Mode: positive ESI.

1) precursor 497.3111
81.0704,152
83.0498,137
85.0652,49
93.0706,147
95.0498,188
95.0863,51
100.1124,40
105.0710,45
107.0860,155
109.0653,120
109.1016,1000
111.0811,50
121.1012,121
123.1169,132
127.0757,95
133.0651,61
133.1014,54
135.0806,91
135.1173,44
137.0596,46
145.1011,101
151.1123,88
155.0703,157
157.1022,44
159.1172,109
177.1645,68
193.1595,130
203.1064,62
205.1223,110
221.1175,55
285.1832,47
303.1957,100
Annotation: Likely formula C27H44O8 ([M+H]+, ion C27H45O8+). Estimated probability 0.83. RT = 5.2 min.
Annotated peaks: 303.1957 C19H27O3+ | 221.1175 C13H17O3+ | 205.1223 C13H17O2+ | 203.1064 C13H15O2+ | 193.1595 C13H21O+ | 177.1645 C13H21+ | 159.1172 C12H15+ | 157.1022 C12H13+ | 155.0703 C8H11O3+ | 151.1123 C10H15O+ | 145.1011 C11H13+ | 137.0596 C8H9O2+ | 135.1173 C10H15+ | 135.0806 C9H11O+ | 133.1014 C10H13+ | 133.0651 C9H9O+ | 127.0757 C7H11O2+ | 123.1169 C9H15+ | 121.1012 C9H13+ | 111.0811 C7H11O+ | 109.1016 C8H13+ | 109.0653 C7H9O+ | 107.0860 C8H11+ | 105.0710 C8H9+ | 95.0863 C7H11+ | 95.0498 C6H7O+ | 93.0706 C7H9+ | 85.0652 C5H9O+ | 83.0498 C5H7O+ | 81.0704 C6H9+

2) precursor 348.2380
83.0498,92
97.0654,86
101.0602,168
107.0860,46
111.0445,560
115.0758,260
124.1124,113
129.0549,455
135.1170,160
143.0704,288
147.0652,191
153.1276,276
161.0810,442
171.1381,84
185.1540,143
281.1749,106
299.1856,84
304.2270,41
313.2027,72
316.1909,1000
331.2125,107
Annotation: Likely formula C17H30O6 ([M+NH4]+, ion C17H34NO6+). Likely class: Fatty Acyls. Estimated probability 0.97. RT = 4.4 min.
Annotated peaks: 331.2125 C17H31O6+ (loss of NH3) | 313.2027 C17H29O5+ (loss of H2O + NH3) | 299.1856 C16H27O5+ (loss of CH7NO) | 281.1749 C16H25O4+ (loss of CH9NO2) | 185.1540 C11H21O2+ | 171.1381 C10H19O2+ | 161.0810 C7H13O4+ | 153.1276 C10H17O+ | 147.0652 C6H11O4+ | 143.0704 C7H11O3+ | 135.1170 C10H15+ | 129.0549 C6H9O3+ | 115.0758 C6H11O2+ | 111.0445 C6H7O2+ | 107.0860 C8H11+ | 101.0602 C5H9O2+ | 97.0654 C6H9O+ | 83.0498 C5H7O+

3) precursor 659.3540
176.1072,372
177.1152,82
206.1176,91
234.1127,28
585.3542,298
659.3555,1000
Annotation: Neutral losses: C2H2O3 to 585.3542. Ranked ion formulas (unconfirmed): C35H51N2O10+ (85% of fragment height). RT = 4.6 min

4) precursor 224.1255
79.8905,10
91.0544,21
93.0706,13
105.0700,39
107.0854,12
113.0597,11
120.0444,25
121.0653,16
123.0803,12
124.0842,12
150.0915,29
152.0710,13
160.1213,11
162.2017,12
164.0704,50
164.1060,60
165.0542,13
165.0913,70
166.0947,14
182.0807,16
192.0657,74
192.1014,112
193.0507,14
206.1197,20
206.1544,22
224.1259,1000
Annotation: The ion is C10H19NNaO3+. Another ion of the same compound would help confirm this. RT = 5.3 min

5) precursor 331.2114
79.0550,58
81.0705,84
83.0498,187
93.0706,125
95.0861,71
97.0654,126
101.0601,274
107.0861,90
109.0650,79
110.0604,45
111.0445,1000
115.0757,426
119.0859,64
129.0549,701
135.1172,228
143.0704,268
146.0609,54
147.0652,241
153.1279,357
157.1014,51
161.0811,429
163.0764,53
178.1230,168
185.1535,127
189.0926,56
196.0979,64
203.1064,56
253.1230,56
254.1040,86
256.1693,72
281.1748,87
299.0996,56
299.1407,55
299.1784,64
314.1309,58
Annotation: Neutral losses: C6H10O4 to 185.1535. Ranked ion formulas (unconfirmed): C17H31O6+ (90% of fragment height). If right, neutral C17H30O6, [M+H]+. Under C17H31O6+: main product ions: 281.1748 C16H25O4+, 185.1535 C11H21O2+, 163.0764 C10H11O2+, 161.0811 C7H13O4+, 157.1014 C12H13+, 153.1279 C10H17O+, 147.0652 C6H11O4+, 143.0704 C7H11O3+, 135.1172 C10H15+, 129.0549 C6H9O3+, 119.0859 C9H11+, 115.0757 C6H11O2+, 111.0445 C6H7O2+, 109.0650 C7H9O+, 107.0861 C8H11+, 101.0601 C5H9O2+, 97.0654 C6H9O+, 95.0861 C7H11+, 93.0706 C7H9+, 83.0498 C5H7O+, 81.0705 C6H9+, 79.0550 C6H7+. RT = 4.4 min

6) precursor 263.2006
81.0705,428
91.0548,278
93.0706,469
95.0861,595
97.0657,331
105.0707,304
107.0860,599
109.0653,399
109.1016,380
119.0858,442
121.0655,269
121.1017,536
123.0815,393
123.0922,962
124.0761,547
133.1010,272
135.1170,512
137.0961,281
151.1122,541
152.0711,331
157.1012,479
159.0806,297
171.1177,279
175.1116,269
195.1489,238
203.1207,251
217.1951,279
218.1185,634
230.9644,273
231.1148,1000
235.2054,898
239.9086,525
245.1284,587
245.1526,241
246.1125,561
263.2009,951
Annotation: The ion is C17H27O2+. Estimated probability 0.99. RT = 4.6 min.
Annotated peaks: 263.2009 C17H27O2+ (precursor) | 235.2054 C16H27O+ (loss of CO) | 217.1951 C16H25+ (loss of CH2O2) | 175.1116 C12H15O+ (loss of C5H12O) | 151.1122 C10H15O+ | 137.0961 C9H13O+ | 135.1170 C10H15+ | 133.1010 C10H13+ | 123.0815 C8H11O+ | 121.1017 C9H13+ | 121.0655 C8H9O+ | 119.0858 C9H11+ | 109.1016 C8H13+ | 109.0653 C7H9O+ | 107.0860 C8H11+ | 105.0707 C8H9+ | 97.0657 C6H9O+ | 95.0861 C7H11+ | 93.0706 C7H9+ | 91.0548 C7H7+ | 81.0705 C6H9+
Ranked candidates for C17H26O2 [M+H]+: Vetiveryl acetate, CC(=O)OC1C=C(C)C2CC(=C(C)C)CC2C(C)C1 (0.23) | beta-Santalol acetate, C=C1C2CCC(C2)C1(C)CCC=C(C)COC(C)=O (0.05) | caryophyllenyl acetate, C=C1CCC(OC(C)=O)C(C)=CCC2C1CC2(C)C (0.05) | not listed (0.67)

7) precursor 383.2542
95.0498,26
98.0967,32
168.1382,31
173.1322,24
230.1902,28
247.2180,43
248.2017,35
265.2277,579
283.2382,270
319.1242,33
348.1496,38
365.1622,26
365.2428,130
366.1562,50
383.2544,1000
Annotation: Likely formula C20H34N2O5 ([M+H]+, ion C20H35N2O5+). Estimated probability 0.84. RT = 4.3 min.
Annotated peaks: 383.2544 C20H35N2O5+ (precursor) | 283.2382 C16H31N2O2+ | 265.2277 C16H29N2O+ | 248.2017 C16H26NO+ | 247.2180 C16H27N2+ | 230.1902 C16H24N+ | 173.1322 C13H17+ | 168.1382 C10H18NO+ | 98.0967 C6H12N+ | 95.0498 C6H7O+

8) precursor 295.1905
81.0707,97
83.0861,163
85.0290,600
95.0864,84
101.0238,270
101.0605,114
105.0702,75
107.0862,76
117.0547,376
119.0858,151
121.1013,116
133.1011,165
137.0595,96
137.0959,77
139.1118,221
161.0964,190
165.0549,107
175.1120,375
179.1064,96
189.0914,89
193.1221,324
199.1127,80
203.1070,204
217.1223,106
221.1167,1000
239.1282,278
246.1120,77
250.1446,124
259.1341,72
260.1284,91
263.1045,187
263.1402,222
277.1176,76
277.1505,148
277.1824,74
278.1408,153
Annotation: Likely formula C17H26O4 ([M+H]+, ion C17H27O4+). Estimated probability 0.81. RT = 4.2 min.
Annotated peaks: 239.1282 C13H19O4+ (loss of C4H8) | 217.1223 C14H17O2+ (loss of C3H10O2) | 199.1127 C14H15O+ (loss of C3H12O3) | 193.1221 C12H17O2+ | 179.1064 C11H15O2+ | 175.1120 C12H15O+ | 165.0549 C9H9O3+ | 161.0964 C11H13O+ | 139.1118 C9H15O+ | 137.0959 C9H13O+ | 137.0595 C8H9O2+ | 133.1011 C10H13+ | 121.1013 C9H13+ | 119.0858 C9H11+ | 117.0547 C5H9O3+ | 107.0862 C8H11+ | 105.0702 C8H9+ | 101.0605 C5H9O2+ | 101.0238 C4H5O3+ | 95.0864 C7H11+ | 85.0290 C4H5O2+ | 83.0861 C6H11+ | 81.0707 C6H9+

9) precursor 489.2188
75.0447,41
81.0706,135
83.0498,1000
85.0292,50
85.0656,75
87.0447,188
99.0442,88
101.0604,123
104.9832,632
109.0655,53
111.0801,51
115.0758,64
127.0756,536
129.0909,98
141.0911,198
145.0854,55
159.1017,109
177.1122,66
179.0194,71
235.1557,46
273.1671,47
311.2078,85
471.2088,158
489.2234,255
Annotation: Neutral losses: H2O to 471.2088. Ranked ion formulas (unconfirmed): C20H41O9S2+ (94% of fragment height). If right, neutral C20H40O9S2, [M+H]+. Under C20H41O9S2+: fragments: 471.2088 C20H39O8S2+, 311.2078 C14H31O7+, 273.1671 C18H25S+, 177.1122 C8H17O4+, 159.1017 C8H15O3+, 145.0854 C7H13O3+, 141.0911 C8H13O2+, 129.0909 C7H13O2+, 127.0756 C7H11O2+, 115.0758 C6H11O2+, 111.0801 C7H11O+, 109.0655 C7H9O+, 104.9832 C3H5S2+, 101.0604 C5H9O2+, 99.0442 C5H7O2+, 87.0447 C4H7O2+, 85.0656 C5H9O+, 85.0292 C4H5O2+, 83.0498 C5H7O+, 81.0706 C6H9+, 75.0447 C3H7O2+. RT = 5.6 min

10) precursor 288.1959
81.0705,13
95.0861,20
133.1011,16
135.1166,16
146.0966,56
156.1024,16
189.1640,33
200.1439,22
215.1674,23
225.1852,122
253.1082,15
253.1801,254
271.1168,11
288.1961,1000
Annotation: The ion is C18H26NO2+. Another ion of the same compound would help confirm this. RT = 3.7 min

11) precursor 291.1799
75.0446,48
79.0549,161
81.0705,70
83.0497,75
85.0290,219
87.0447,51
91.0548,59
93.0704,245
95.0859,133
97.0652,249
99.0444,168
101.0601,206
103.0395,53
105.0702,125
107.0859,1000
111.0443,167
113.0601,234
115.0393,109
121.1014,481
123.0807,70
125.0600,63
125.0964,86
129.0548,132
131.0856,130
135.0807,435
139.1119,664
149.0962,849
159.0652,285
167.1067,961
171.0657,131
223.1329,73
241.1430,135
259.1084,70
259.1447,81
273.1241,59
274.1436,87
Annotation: Likely formula C14H26O6 ([M+H]+, ion C14H27O6+). Estimated probability 0.87. RT = 5.4 min.
Annotated peaks: 223.1329 C13H19O3+ (loss of CH8O3) | 159.0652 C7H11O4+ | 149.0962 C10H13O+ | 139.1119 C9H15O+ | 135.0807 C9H11O+ | 131.0856 C10H11+ | 129.0548 C6H9O3+ | 125.0964 C8H13O+ | 125.0600 C7H9O2+ | 123.0807 C8H11O+ | 121.1014 C9H13+ | 115.0393 C5H7O3+ | 113.0601 C6H9O2+ | 111.0443 C6H7O2+ | 107.0859 C8H11+ | 105.0702 C8H9+ | 103.0395 C4H7O3+ | 101.0601 C5H9O2+ | 99.0444 C5H7O2+ | 97.0652 C6H9O+ | 95.0859 C7H11+ | 93.0704 C7H9+ | 91.0548 C7H7+ | 87.0447 C4H7O2+ | 85.0290 C4H5O2+ | 83.0497 C5H7O+ | 81.0705 C6H9+ | 79.0549 C6H7+ | 75.0446 C3H7O2+

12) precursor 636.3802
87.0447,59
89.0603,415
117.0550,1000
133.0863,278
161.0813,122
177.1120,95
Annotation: Likely COC(=O)COCCOCCOCCOCCOCCOCCOCCOCCOCCOCCOCCOCCO (C27H54O15, [M+NH4]+). Likely class: Carboxylic acids and derivatives. Estimated probability 0.73. RT = 5.0 min.
Annotated peaks: 177.1120 C8H17O4+ (*CCOCCOCCOCCO) | 161.0813 C7H13O4+ | 133.0863 C6H13O3+ (*CCOCCOCCO) | 117.0550 C5H9O3+ | 89.0603 C4H9O2+ (*CCOCCO) | 87.0447 C4H7O2+
Ranked candidates for C27H54O15 [M+NH4]+: COC(=O)COCCOCCOCCOCCOCCOCCOCCOCCOCCOCCOCCOCCO (0.73) | O=C(O)CCOCCOCCOCCOCCOCCOCCOCCOCCOCCOCCOCCOCCO (0.06) | not listed (0.21)

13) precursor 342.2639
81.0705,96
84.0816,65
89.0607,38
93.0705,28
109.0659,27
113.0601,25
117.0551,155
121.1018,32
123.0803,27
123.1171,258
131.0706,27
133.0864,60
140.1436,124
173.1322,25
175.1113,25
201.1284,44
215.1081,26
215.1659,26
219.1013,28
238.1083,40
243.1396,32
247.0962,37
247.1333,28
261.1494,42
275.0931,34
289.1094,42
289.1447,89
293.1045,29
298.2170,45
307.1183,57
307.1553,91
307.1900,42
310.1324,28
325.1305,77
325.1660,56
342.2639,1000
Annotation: Tentative composition C19H36NO4+. Estimated probability 0.89. RT = 4.1 min.
Annotated peaks: 342.2639 C19H36NO4+ (precursor) | 175.1113 C12H15O+ | 173.1322 C13H17+ | 140.1436 C9H18N+ | 131.0706 C6H11O3+ | 123.1171 C9H15+ | 123.0803 C8H11O+ | 121.1018 C9H13+ | 117.0551 C5H9O3+ | 113.0601 C6H9O2+ | 109.0659 C7H9O+ | 93.0705 C7H9+ | 84.0816 C5H10N+ | 81.0705 C6H9+

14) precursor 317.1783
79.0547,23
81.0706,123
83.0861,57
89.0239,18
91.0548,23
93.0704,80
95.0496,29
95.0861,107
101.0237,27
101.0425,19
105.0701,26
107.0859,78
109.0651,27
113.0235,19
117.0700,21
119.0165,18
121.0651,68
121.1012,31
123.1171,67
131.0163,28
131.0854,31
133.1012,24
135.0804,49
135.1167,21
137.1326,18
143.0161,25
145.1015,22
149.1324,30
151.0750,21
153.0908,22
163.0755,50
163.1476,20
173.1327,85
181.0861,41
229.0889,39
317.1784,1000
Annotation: Ranked ion formulas (unconfirmed): C16H29O4S+ (96% of fragment height). If right, neutral C16H28O4S, [M+H]+. Under C16H29O4S+: peaks explained: 181.0861 C10H13O3+, 173.1327 C13H17+, 163.0755 C10H11O2+, 153.0908 C9H13O2+, 151.0750 C9H11O2+, 149.1324 C11H17+, 145.1015 C11H13+, 143.0161 C6H7O2S+, 137.1326 C10H17+, 135.1167 C10H15+, 135.0804 C9H11O+, 133.1012 C10H13+, 131.0854 C10H11+, 131.0163 C5H7O2S+, 123.1171 C9H15+, 121.1012 C9H13+, 121.0651 C8H9O+, 119.0165 C4H7O2S+, 117.0700 C9H9+, 113.0235 C5H5O3+, 109.0651 C7H9O+, 107.0859 C8H11+, 105.0701 C8H9+, 101.0425 C5H9S+, 101.0237 C4H5O3+, 95.0861 C7H11+, 95.0496 C6H7O+, 93.0704 C7H9+, 91.0548 C7H7+, 89.0239 C3H5O3+, 83.0861 C6H11+, 81.0706 C6H9+, 79.0547 C6H7+. RT = 4.5 min

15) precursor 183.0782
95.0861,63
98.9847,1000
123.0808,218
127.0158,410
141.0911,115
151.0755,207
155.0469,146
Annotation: [M+H]+ of C6H15O4P; best candidate, uncertain: Triethyl phosphate, CCOP(=O)(OCC)OCC. This spectrum alone may not be enough to confirm it. Estimated probability 0.61. RT = 5.1 min.
Annotated peaks: 155.0469 C4H12O4P+ (loss of C2H4) | 127.0158 C2H8O4P+ (loss of C4H8) | 98.9847 H4O4P+ (loss of C6H12)
Ranked candidates for C6H15O4P [M+H]+: Triethyl phosphate, CCOP(=O)(OCC)OCC (0.61) | not listed (0.39)

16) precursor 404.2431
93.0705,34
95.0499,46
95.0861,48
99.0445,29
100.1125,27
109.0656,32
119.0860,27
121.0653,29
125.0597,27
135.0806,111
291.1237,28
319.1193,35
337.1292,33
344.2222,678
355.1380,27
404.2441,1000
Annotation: Likely formula C23H33NO5 ([M+H]+, ion C23H34NO5+). Estimated probability 0.89. RT = 5.0 min.
Annotated peaks: 404.2441 C23H34NO5+ (precursor) | 344.2222 C21H30NO3+ (loss of C2H4O2) | 291.1237 C16H19O5+ | 135.0806 C9H11O+ | 125.0597 C7H9O2+ | 121.0653 C8H9O+ | 119.0860 C9H11+ | 109.0656 C7H9O+ | 100.1125 C6H14N+ | 99.0445 C5H7O2+ | 95.0861 C7H11+ | 95.0499 C6H7O+ | 93.0705 C7H9+

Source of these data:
MS platform: Q Exactive
Method: basic mobile phase
Run type: pooled QC
Dataset: 2D-DOM I
Accession: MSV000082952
